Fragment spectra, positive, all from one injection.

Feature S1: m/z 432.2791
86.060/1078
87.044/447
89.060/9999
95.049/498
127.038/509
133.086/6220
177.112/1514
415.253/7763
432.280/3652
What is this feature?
Likely Nonaethylene glycol, OCCOCCOCCOCCOCCOCCOCCOCCOCCO (C18H38O10, [M+NH4]+). Class: Organooxygen compounds. Elutes at 163 s.
Chance of each structure for C18H38O10 [M+NH4]+: 86% Nonaethylene glycol, OCCOCCOCCOCCOCCOCCOCCOCCOCCO; 14% none of these
Peak formulas, by exact mass: 87.044 C4H7O2+; 89.060 C4H9O2+ (*CCOCCO); 95.049 C6H7O+; 127.038 C6H7O3+; 133.086 C6H13O3+ (*CCOCCOCCO); 177.112 C8H17O4+ (*CCOCCOCCOCCO); 415.253 C18H39O10+ (NH3 lost); 432.280 C18H42NO10+ precursor

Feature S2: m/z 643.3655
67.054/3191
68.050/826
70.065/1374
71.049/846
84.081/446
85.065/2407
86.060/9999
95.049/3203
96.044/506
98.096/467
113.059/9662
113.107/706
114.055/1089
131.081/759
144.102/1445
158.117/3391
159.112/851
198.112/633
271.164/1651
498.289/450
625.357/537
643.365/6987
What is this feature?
Candidate ion formulas, none certain: C29H51N6O10+ (97% of fragment height). Low-mass fragments fit 159.112 C7H15N2O2+, 158.117 C8H16NO2+, 144.102 C7H14NO2+, 131.081 C5H11N2O2+, 114.055 C5H8NO2+, 113.107 C6H13N2+, 113.059 C6H9O2+, 96.044 C5H6NO+, 95.049 C6H7O+, 86.060 C4H8NO+, 85.065 C5H9O+, 71.049 C4H7O+, 70.065 C4H8N+, 68.050 C4H6N+, 67.054 C5H7+. Elutes at 164 s.

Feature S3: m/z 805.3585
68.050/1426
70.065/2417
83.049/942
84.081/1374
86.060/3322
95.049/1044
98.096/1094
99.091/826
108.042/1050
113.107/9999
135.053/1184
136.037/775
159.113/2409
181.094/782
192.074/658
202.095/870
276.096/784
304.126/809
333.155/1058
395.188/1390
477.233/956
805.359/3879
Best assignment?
Low-mass fragments fit 159.113 C7H15N2O2+, 113.107 C6H13N2+, 99.091 C5H11N2+, 98.096 C6H12N+, 95.049 C6H7O+, 86.060 C4H8NO+, 84.081 C5H10N+, 83.049 C5H7O+, 70.065 C4H8N+, 68.050 C4H6N+. Elutes at 167 s.

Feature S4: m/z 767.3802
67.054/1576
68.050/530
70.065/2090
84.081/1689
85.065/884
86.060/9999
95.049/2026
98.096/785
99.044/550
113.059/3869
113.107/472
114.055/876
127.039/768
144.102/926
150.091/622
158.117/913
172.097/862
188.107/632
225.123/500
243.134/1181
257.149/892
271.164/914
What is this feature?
Tentative composition C35H55N6O13+. Elutes at 167 s.
Peak formulas, by exact mass: 67.054 C5H7+; 68.050 C4H6N+; 70.065 C4H8N+; 84.081 C5H10N+; 85.065 C5H9O+; 86.060 C4H8NO+; 95.049 C6H7O+; 98.096 C6H12N+; 99.044 C5H7O2+; 113.059 C6H9O2+; 113.107 C6H13N2+; 114.055 C5H8NO2+; 127.039 C6H7O3+; 144.102 C7H14NO2+; 150.091 C9H12NO+; 158.117 C8H16NO2+; 172.097 C8H14NO3+; 188.107 C12H14NO+; 225.123 C11H17N2O3+; 243.134 C11H19N2O4+; 257.149 C12H21N2O4+; 271.164 C13H23N2O4+

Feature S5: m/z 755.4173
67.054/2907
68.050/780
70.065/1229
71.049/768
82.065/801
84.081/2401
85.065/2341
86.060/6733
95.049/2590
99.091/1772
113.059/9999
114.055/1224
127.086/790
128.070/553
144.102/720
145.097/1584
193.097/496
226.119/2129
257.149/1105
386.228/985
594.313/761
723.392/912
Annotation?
Candidate ion formulas, none certain: C35H59N6O12+ (100% of fragment height). Low-mass fragments fit 145.097 C6H13N2O2+, 144.102 C7H14NO2+, 128.070 C6H10NO2+, 127.086 C6H11N2O+, 114.055 C5H8NO2+, 113.059 C6H9O2+, 99.091 C5H11N2+, 95.049 C6H7O+, 86.060 C4H8NO+, 85.065 C5H9O+, 84.081 C5H10N+, 82.065 C5H8N+, 71.049 C4H7O+, 70.065 C4H8N+, 68.050 C4H6N+, 67.054 C5H7+. Elutes at 167 s.

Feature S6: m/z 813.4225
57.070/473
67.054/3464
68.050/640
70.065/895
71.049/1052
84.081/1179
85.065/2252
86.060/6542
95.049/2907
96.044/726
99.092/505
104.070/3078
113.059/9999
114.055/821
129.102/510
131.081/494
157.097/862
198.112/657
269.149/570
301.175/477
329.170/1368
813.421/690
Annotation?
Low-mass fragments fit 157.097 C7H13N2O2+, 129.102 C6H13N2O+, 114.055 C5H8NO2+, 113.059 C6H9O2+, 104.070 C4H10NO2+, 99.092 C5H11N2+, 96.044 C5H6NO+, 95.049 C6H7O+, 86.060 C4H8NO+, 85.065 C5H9O+, 84.081 C5H10N+, 71.049 C4H7O+, 70.065 C4H8N+, 68.050 C4H6N+, 67.054 C5H7+. Elutes at 168 s.

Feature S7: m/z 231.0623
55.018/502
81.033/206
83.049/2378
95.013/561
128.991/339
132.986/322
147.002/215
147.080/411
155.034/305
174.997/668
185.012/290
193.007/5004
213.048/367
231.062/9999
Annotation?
Ion formula C11H12NaO4+; adduct and structure open. This ion alone may not settle the call. Elutes at 171 s.

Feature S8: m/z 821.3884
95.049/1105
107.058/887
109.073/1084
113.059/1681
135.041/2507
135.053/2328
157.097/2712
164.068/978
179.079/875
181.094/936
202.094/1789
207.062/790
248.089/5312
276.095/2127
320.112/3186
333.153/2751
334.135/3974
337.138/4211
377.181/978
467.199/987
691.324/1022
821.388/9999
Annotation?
Low-mass fragments fit 157.097 C7H13N2O2+, 113.059 C6H9O2+, 95.049 C6H7O+. Elutes at 171 s.

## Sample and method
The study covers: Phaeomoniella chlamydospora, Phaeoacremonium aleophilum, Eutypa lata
Instrument: Q Exactive
Study design: Non-targeted metabolomics of extracts from cultures of grapevine trunk disease fungi, aimed at detecting siderophores. Runs include culture extracts, blanks and pooled QC samples.
This injection: material: fungal culture extract
Data set: Fungal Siderophores
